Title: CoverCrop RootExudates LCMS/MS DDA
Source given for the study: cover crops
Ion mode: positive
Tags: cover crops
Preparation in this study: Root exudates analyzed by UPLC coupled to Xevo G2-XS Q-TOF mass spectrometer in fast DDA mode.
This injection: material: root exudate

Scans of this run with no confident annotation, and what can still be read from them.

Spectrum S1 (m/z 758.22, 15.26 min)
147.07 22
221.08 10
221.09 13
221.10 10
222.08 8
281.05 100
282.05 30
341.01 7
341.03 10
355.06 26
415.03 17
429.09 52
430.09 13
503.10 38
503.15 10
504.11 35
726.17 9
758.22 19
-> Reads as siloxane background ion. Confidence 0.95.

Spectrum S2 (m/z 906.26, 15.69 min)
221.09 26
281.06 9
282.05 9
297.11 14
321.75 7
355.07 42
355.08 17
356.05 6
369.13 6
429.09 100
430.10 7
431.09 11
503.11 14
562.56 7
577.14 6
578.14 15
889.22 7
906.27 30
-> Reads as siloxane background ion. This scan alone may not settle the call. Confidence 0.93.

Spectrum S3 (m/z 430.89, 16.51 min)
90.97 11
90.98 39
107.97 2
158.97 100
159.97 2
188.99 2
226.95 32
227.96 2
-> Reads as salt cluster ion (C3H6O11S2F3Na4+). Confidence 0.92.

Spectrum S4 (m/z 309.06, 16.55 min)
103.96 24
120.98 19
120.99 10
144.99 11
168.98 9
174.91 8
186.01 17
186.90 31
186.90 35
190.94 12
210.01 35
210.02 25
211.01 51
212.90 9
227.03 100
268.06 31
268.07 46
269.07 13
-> Reads as inorganic or metal-containing ion. This scan alone may not settle the call. Confidence 0.78.

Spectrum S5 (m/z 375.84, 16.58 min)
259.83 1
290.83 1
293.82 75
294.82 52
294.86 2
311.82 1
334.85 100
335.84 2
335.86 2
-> Reads as inorganic or metal-containing ion. Confidence 0.80.

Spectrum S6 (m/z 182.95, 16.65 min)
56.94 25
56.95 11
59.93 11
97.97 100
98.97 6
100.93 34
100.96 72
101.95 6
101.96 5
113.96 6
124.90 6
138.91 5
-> Reads as inorganic or metal-containing ion. Confidence 0.80.

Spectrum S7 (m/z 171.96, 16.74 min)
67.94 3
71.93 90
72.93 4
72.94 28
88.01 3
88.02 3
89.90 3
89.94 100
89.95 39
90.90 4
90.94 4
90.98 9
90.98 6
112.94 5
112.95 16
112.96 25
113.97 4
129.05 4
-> Reads as inorganic or metal-containing ion. Confidence 0.80.

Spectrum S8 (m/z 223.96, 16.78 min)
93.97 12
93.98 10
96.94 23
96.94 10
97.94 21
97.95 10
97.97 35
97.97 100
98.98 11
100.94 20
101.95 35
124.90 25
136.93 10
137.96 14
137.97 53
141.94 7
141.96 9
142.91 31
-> Reads as inorganic or metal-containing ion. Confidence 0.80.
